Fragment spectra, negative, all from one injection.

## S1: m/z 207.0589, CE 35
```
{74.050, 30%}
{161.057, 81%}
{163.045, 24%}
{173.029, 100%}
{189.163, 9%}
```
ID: Best ion formula, uncertain: C10H11N2OS-. Possibly formed in the source. Confidence 0.77. Eluted at 2.4 min.

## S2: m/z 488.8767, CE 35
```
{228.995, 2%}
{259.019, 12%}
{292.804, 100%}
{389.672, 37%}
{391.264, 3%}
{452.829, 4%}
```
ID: Likely inorganic or metal-containing ion. Confidence 0.65. Eluted at 5.7 min.

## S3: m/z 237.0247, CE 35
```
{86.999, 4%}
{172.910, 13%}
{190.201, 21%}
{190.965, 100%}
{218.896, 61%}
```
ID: Likely inorganic or metal-containing ion. Confidence 0.65. Eluted at 7.1 min.

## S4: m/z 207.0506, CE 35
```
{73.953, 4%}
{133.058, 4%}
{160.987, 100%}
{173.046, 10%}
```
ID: Best ion formula, uncertain: C7H11O7-. Another ion of the same compound would help confirm this. Some main peaks are unassigned, so the spectrum may be mixed. Eluted at 7.5 min.

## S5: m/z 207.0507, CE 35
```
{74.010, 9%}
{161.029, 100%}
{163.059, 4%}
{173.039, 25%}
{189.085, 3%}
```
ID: Best ion formula, uncertain: C7H11O7-. Another ion of the same compound would help confirm this. Some main peaks are unassigned, so the spectrum may be mixed. Eluted at 16.2 min.

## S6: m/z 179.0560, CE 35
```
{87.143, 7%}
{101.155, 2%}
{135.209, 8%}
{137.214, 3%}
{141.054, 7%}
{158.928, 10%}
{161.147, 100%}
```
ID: Best ion formula, uncertain: C6H11O6-. Another ion of the same compound would help confirm this. Some main peaks are unassigned, so the spectrum may be mixed. Eluted at 19.9 min.

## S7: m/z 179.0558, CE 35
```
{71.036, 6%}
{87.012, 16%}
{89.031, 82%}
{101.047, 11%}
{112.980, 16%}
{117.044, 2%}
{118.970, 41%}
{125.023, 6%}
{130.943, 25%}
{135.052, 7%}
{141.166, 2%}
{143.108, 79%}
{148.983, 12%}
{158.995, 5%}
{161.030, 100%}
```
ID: Best ion formula, uncertain: C6H11O6-. Another ion of the same compound would help confirm this. Some main peaks are unassigned, so the spectrum may be mixed. Eluted at 22.4 min.

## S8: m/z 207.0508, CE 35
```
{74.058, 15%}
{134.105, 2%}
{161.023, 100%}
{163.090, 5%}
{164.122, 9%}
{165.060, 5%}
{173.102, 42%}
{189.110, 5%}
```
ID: Best ion formula, uncertain: C7H11O7-. Another ion of the same compound would help confirm this. Some main peaks are unassigned, so the spectrum may be mixed. Eluted at 22.5 min.

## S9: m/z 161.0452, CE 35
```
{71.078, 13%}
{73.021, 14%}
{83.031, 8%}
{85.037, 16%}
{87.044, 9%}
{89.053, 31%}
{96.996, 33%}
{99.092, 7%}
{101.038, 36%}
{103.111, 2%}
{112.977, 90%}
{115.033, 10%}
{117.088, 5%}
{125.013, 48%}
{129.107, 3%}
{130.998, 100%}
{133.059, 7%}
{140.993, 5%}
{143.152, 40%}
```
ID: Best ion formula, uncertain: C6H9O5-. A better scan would help confirm this. Some main peaks are unassigned, so the spectrum may be mixed. Eluted at 23.5 min.

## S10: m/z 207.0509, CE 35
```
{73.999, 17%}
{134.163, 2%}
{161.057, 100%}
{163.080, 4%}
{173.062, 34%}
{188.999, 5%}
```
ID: Best ion formula, uncertain: C7H11O7-. Another ion of the same compound would help confirm this. Some main peaks are unassigned, so the spectrum may be mixed. Eluted at 24.3 min.

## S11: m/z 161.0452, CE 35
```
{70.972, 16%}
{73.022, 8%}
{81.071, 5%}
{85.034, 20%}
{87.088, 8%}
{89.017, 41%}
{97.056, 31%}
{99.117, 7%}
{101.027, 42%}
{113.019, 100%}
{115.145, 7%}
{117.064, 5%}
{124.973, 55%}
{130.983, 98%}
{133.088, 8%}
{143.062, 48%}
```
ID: Best ion formula, uncertain: C6H9O5-. A better scan would help confirm this. Some main peaks are unassigned, so the spectrum may be mixed. Eluted at 24.5 min.

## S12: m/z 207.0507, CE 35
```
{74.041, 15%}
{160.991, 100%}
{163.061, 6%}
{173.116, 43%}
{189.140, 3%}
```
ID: Best ion formula, uncertain: C7H11O7-. Another ion of the same compound would help confirm this. Some main peaks are unassigned, so the spectrum may be mixed. Eluted at 24.9 min.

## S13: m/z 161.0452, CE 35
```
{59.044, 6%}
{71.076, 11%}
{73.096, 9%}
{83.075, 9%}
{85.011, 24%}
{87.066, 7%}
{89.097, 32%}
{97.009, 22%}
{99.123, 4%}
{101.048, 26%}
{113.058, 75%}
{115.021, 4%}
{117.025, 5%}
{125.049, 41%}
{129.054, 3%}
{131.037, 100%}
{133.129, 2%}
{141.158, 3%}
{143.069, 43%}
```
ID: Best ion formula, uncertain: C6H9O5-. A better scan would help confirm this. Some main peaks are unassigned, so the spectrum may be mixed. Eluted at 25.7 min.

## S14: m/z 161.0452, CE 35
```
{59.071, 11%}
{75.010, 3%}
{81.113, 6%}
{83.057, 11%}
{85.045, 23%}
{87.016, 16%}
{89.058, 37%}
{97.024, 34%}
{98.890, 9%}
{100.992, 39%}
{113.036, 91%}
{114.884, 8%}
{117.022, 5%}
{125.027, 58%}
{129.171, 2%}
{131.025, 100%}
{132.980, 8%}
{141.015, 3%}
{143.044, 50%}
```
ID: Best ion formula, uncertain: C6H9O5-. A better scan would help confirm this. Some main peaks are unassigned, so the spectrum may be mixed. Eluted at 27.1 min.

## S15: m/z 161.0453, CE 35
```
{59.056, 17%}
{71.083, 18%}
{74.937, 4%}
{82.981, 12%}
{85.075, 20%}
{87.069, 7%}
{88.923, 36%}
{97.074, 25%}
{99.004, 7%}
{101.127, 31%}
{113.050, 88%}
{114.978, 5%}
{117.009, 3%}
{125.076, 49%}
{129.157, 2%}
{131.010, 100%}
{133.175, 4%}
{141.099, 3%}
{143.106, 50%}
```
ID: Best ion formula, uncertain: C6H9O5-. A better scan would help confirm this. Some main peaks are unassigned, so the spectrum may be mixed. Eluted at 28.1 min.

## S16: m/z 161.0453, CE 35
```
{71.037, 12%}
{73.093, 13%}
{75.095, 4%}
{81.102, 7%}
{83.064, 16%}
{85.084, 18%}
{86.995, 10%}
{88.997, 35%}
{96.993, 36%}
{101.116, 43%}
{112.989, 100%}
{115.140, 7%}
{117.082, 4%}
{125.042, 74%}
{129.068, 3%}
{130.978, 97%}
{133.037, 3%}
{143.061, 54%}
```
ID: Best ion formula, uncertain: C6H9O5-. Some main peaks are unassigned, so the spectrum may be mixed. Eluted at 28.8 min.

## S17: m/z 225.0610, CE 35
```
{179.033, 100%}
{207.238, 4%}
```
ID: Best ion formula, uncertain: C7H13O8-. Some main peaks are unassigned, so the spectrum may be mixed. Eluted at 42.0 min.

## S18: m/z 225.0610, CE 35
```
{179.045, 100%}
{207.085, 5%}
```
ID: Best ion formula, uncertain: C7H13O8-. Some main peaks are unassigned, so the spectrum may be mixed. Eluted at 42.9 min.

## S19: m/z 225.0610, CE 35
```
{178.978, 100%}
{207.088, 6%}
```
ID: Best ion formula, uncertain: C7H13O8-. Some main peaks are unassigned, so the spectrum may be mixed. Eluted at 43.6 min.

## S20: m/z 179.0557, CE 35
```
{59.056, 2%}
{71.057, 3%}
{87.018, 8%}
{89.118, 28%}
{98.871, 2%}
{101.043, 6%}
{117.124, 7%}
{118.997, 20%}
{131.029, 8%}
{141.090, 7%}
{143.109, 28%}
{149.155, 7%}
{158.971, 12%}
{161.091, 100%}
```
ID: Best ion formula, uncertain: C6H11O6-. Another ion of the same compound would help confirm this. Some main peaks are unassigned, so the spectrum may be mixed. Eluted at 44.0 min.

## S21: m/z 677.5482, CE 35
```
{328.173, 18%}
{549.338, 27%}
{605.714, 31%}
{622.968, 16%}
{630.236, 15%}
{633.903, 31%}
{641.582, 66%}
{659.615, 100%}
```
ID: Likely inorganic or metal-containing ion. Confidence 0.65. Eluted at 55.5 min.

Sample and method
Listed for the study as a whole: Jatropha curcas, blank sample
Mass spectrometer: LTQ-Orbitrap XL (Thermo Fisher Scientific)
Sample metadata: dev stage: stage 3; tissue: fruit; organism: Jatropha curcas; isolate: KDRI2022_SE15_JC0003
Data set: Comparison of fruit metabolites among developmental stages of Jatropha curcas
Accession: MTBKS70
